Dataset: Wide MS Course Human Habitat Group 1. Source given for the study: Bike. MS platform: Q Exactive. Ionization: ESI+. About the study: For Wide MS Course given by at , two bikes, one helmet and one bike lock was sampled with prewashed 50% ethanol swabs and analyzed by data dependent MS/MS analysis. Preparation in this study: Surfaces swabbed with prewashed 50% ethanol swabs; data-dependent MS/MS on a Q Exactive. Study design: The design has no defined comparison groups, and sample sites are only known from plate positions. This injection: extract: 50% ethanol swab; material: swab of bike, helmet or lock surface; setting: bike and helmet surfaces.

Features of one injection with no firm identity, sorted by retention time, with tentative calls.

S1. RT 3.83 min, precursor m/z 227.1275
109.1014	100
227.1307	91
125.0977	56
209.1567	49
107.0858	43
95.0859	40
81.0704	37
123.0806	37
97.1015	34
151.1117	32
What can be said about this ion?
Losses from the precursor: C5H8O4 to 95.0859, C6H10O4 to 81.0704. By mass alone: 151.1117 C10H15O+, 109.1014 C8H13+, 107.0858 C8H11+, 97.1015 C7H13+, 95.0859 C7H11+, 81.0704 C6H9+.

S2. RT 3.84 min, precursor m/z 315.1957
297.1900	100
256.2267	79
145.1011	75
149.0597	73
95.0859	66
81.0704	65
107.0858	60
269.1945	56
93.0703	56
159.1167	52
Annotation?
By mass alone: 159.1167 C12H15+, 145.1011 C11H13+, 107.0858 C8H11+, 95.0859 C7H11+, 93.0703 C7H9+, 81.0704 C6H9+.

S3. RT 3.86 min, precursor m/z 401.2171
83.0860	100	C6H11+
125.0961	97
401.2188	76	C20H33O8+ (precursor)
111.0807	63	C7H11O+
97.1015	63	C7H13+
189.1120	53	C9H17O4+
175.0988	52
107.0858	48	C8H11+
227.1311	37
95.0859	37	C7H11+
Annotation?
Tentatively (AA-BD)2 cylic, O=C1CCCCC(=O)OCCCCOC(=O)CCCCC(=O)OCCCCO1 or a related isomer (C20H32O8, [M+H]+). This scan alone may not settle the call. (p = 0.52).
Chance of each structure: (AA-BD)2 cylic, O=C1CCCCC(=O)OCCCCOC(=O)CCCCC(=O)OCCCCO1 as [M+H]+ 0.40; (AA-BD)2 linear, O=C(O)CCCCC(=O)OCCCCOC(=O)CCCCC(=O)OCCCCO as [M+H-H2O]+ 0.03; something else 0.57

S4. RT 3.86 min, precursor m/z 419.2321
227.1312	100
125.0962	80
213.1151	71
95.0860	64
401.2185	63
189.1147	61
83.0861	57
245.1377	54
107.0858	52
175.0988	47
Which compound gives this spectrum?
Ranked ion formulas (unconfirmed): C26H31N2O3+, score 0.87. The first would be C26H30N2O3 as [M+H]+. Assuming C26H31N2O3+: assigned ions: 107.0858 C8H11+, 95.0860 C7H11+, 83.0861 C6H11+.

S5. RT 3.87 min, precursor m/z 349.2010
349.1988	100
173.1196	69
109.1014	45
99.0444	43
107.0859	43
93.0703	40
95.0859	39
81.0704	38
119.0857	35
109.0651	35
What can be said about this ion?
By mass alone: 119.0857 C9H11+, 109.1014 C8H13+, 109.0651 C7H9O+, 107.0859 C8H11+, 99.0444 C5H7O2+, 95.0859 C7H11+, 93.0703 C7H9+, 81.0704 C6H9+.

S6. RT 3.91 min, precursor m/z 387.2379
125.0962	100
97.1016	76	C7H13+
189.1120	56	C9H17O4+
107.0858	54	C8H11+
81.0704	38	C6H9+
95.0859	33	C7H11+
93.0703	33	C7H9+
79.0548	31	C6H7+
99.0444	29	C5H7O2+
137.0597	28	C8H9O2+
Which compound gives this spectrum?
Ion formula probably C20H35O7+. (p = 0.76)

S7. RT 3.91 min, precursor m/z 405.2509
125.0962	100
387.2386	74
189.1120	73
97.1016	70	C7H13+
107.0859	46	C8H11+
227.1310	43	C15H17NO+•
245.1378	42
217.1465	35	C14H19NO+•
81.0704	33	C6H9+
95.0859	32	C7H11+
Which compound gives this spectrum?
Tentatively DEET, CCN(CC)C(=O)c1cccc(C)c1 or a related isomer (C12H17NO, [2M+Na]+). Class: Benzene and substituted derivatives. This ion alone may not settle the call. (p = 0.50)

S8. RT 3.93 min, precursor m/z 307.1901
248.1643	100
99.0445	52	C5H7O2+
307.1938	36	C18H27O4+ (precursor)
95.0860	34	C7H11+
107.0858	31	C8H11+
291.2000	30
93.0703	27	C7H9+
291.1656	26
81.0704	25	C6H9+
123.0806	25
Identity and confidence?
Ion formula probably C18H27O4+. (p = 0.52)

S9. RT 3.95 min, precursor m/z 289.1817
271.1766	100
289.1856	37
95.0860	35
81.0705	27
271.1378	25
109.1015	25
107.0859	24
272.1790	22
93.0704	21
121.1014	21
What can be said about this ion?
By mass alone: 109.1015 C8H13+, 107.0859 C8H11+, 95.0860 C7H11+, 93.0704 C7H9+, 81.0705 C6H9+.

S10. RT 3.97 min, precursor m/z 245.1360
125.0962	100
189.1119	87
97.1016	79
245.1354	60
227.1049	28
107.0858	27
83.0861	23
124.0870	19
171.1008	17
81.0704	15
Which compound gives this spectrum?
By mass alone: 124.0870 C6H10N3+, 107.0858 C8H11+, 83.0861 C6H11+, 81.0704 C6H9+. Ranked ion formulas (unconfirmed): C10H22NaO5+, score 0.29.

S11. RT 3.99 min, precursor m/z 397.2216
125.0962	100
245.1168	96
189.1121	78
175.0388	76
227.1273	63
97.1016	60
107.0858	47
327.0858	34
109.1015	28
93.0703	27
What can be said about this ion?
Ranked ion formulas (unconfirmed): C21H33O7+, score 0.72. The first would be C21H32O7 as [M+H]+. Assuming C21H33O7+: peaks explained: 227.1273 C12H19O4+, 189.1121 C9H17O4+, 175.0388 C10H7O3+, 109.1015 C8H13+, 107.0858 C8H11+, 97.1016 C7H13+, 93.0703 C7H9+.

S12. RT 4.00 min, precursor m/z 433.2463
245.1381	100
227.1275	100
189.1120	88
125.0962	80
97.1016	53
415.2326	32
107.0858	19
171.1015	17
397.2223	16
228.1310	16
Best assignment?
By mass alone: 171.1015 C9H15O3+, 107.0858 C8H11+, 97.1016 C7H13+.

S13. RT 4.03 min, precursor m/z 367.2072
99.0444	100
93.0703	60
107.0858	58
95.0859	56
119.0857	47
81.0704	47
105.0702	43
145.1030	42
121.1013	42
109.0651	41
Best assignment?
By mass alone: 119.0857 C9H11+, 109.0651 C7H9O+, 107.0858 C8H11+, 105.0702 C8H9+, 99.0444 C5H7O2+, 95.0859 C7H11+, 93.0703 C7H9+, 81.0704 C6H9+.

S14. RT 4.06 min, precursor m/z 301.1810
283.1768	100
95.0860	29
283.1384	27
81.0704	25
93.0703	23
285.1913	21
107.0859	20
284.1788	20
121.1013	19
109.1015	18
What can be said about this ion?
By mass alone: 109.1015 C8H13+, 107.0859 C8H11+, 95.0860 C7H11+, 93.0703 C7H9+, 81.0704 C6H9+.

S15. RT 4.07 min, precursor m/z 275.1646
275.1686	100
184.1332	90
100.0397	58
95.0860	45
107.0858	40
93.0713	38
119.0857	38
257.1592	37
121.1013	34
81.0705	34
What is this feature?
By mass alone: 119.0857 C9H11+, 107.0858 C8H11+, 95.0860 C7H11+, 81.0705 C6H9+.

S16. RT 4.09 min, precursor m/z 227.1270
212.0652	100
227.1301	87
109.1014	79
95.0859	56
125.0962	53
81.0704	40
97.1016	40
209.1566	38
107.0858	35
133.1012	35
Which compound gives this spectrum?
Losses from the precursor: C5H8O4 to 95.0859, C6H10O4 to 81.0704. By mass alone: 109.1014 C8H13+, 107.0858 C8H11+, 97.1016 C7H13+, 95.0859 C7H11+, 81.0704 C6H9+.

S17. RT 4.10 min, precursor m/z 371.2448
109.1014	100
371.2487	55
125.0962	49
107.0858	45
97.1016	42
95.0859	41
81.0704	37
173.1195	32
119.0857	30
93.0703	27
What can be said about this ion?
By mass alone: 119.0857 C9H11+, 109.1014 C8H13+, 107.0858 C8H11+, 97.1016 C7H13+, 95.0859 C7H11+, 93.0703 C7H9+, 81.0704 C6H9+.

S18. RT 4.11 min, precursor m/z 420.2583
385.2220	100	C20H33O7+ (loss of H2O + NH3)
227.1274	96	C12H19O4+
95.0859	78	C7H11+
125.0962	54
189.1120	47	C9H17O4+
215.1275	43	C11H19O4+
245.1378	41	C12H21O5+
213.1117	40	C11H17O4+
109.1015	30	C8H13+
386.2255	30
What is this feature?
Ion formula probably C20H38NO8+.

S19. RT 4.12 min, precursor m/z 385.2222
95.0860	100	C7H11+
125.0962	54
385.2239	49	C20H33O7+ (precursor)
97.1016	39	C7H13+
109.1015	36	C8H13+
189.1121	35	C9H17O4+
83.0861	31	C6H11+
107.0858	27	C8H11+
227.1312	24
81.0704	24	C6H9+
What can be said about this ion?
Ion formula probably C20H33O7+. This ion alone may not settle the call. (p = 0.80)

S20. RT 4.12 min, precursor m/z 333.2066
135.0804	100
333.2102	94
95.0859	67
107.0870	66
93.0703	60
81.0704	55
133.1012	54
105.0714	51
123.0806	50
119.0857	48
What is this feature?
By mass alone: 119.0857 C9H11+, 95.0859 C7H11+, 93.0703 C7H9+, 81.0704 C6H9+.

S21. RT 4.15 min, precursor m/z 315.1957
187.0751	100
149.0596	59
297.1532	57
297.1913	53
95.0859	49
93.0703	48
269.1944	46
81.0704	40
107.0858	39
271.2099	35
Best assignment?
By mass alone: 107.0858 C8H11+, 95.0859 C7H11+, 93.0703 C7H9+, 81.0704 C6H9+.

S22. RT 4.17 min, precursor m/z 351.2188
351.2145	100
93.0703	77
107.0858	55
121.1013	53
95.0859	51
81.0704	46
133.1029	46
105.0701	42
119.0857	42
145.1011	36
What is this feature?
Ranked ion formulas (unconfirmed): C17H35O5S+, score 0.78; C20H32ClN2O+, score 0.09. The first would be C17H34O5S as [M+H]+. Assuming C17H35O5S+: fragment formulas: 145.1011 C11H13+, 119.0857 C9H11+, 107.0858 C8H11+, 105.0701 C8H9+, 95.0859 C7H11+, 93.0703 C7H9+, 81.0704 C6H9+.

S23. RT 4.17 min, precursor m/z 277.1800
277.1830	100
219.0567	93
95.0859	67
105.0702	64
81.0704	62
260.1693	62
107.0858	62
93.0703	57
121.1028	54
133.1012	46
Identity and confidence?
By mass alone: 107.0858 C8H11+, 105.0702 C8H9+, 95.0859 C7H11+, 93.0703 C7H9+, 81.0704 C6H9+.

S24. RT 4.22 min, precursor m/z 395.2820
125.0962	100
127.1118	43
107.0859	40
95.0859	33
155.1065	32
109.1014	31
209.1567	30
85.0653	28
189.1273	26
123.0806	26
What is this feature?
By mass alone: 155.1065 C9H15O2+, 127.1118 C8H15O+, 109.1014 C8H13+, 107.0859 C8H11+, 95.0859 C7H11+, 85.0653 C5H9O+. Ranked ion formulas (unconfirmed): C20H43O5S+, score 0.20; C22H40N2O2P+, score 0.12.

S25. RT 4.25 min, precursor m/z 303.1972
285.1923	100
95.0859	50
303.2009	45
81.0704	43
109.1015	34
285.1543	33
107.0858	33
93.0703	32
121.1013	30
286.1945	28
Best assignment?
By mass alone: 109.1015 C8H13+, 107.0858 C8H11+, 95.0859 C7H11+, 93.0703 C7H9+, 81.0704 C6H9+.

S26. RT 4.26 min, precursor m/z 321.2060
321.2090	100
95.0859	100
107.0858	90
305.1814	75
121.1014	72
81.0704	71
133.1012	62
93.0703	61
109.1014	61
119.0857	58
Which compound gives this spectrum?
By mass alone: 119.0857 C9H11+, 109.1014 C8H13+, 107.0858 C8H11+, 95.0859 C7H11+, 93.0703 C7H9+, 81.0704 C6H9+.

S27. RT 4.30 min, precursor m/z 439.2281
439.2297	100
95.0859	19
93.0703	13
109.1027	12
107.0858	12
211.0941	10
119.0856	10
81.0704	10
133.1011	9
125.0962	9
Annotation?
By mass alone: 119.0856 C9H11+, 107.0858 C8H11+, 95.0859 C7H11+, 93.0703 C7H9+, 81.0704 C6H9+.

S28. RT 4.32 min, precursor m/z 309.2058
145.0648	100	C10H9O+
273.1317	90
129.0699	85	C10H9+
245.1362	69
255.1166	44
133.0648	44	C9H9O+
95.0860	42	C7H11+
91.0547	42	C7H7+
117.0700	39	C9H9+
245.0995	38
Which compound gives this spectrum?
Ion formula C18H29O4+; adduct and structure open. This scan alone may not settle the call. (p = 0.98)

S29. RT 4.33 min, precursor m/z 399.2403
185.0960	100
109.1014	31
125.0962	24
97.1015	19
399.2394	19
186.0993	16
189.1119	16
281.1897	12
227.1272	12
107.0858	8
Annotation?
By mass alone: 109.1014 C8H13+, 107.0858 C8H11+, 97.1015 C7H13+.

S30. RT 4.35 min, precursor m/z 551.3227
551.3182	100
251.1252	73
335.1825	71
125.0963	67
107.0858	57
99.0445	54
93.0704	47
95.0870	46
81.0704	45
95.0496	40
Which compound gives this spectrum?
By mass alone: 107.0858 C8H11+, 99.0445 C5H7O2+, 95.0496 C6H7O+, 93.0704 C7H9+, 81.0704 C6H9+.

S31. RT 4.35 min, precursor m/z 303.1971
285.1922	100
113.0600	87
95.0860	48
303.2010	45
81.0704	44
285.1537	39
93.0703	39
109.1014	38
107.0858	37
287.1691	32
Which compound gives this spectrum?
By mass alone: 113.0600 C6H9O2+, 109.1014 C8H13+, 107.0858 C8H11+, 95.0860 C7H11+, 93.0703 C7H9+, 81.0704 C6H9+.

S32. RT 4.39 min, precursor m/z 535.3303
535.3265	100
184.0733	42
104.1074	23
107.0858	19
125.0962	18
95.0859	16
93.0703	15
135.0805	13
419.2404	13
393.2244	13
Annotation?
By mass alone: 107.0858 C8H11+, 104.1074 C5H14NO+, 95.0859 C7H11+, 93.0703 C7H9+. Ranked ion formulas (unconfirmed): C28H47N4O4S+, score 0.15.

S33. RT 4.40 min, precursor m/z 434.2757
227.1275	100	C12H19O4+
399.2376	80	C21H35O7+ (loss of H2O + NH3)
125.0962	43
109.1014	43	C8H13+
245.1379	38	C12H21O5+
189.1120	36	C9H17O4+
229.1430	35	C12H21O4+
400.2415	23
97.1016	20	C7H13+
107.0858	17	C8H11+
Identity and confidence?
Ion C21H40NO8+, likely [M+NH4]+ of C21H36O8; structure open. (p = 0.98)

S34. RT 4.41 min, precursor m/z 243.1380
243.1377	100	C16H19O2+ (precursor)
226.0845	87
183.1167	57	C14H15+ (loss of C2H4O2)
225.1272	51	C16H17O+ (loss of H2O)
129.0699	39	C10H9+
207.1169	32	C16H15+ (loss of 2 H2O)
181.1009	30	C14H13+ (loss of C2H6O2)
197.1324	28	C15H17+ (loss of CH2O2)
91.0546	25	C7H7+
141.0697	24	C11H9+
Best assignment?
Ion formula C16H19O2+; adduct and structure open. (p = 0.99)
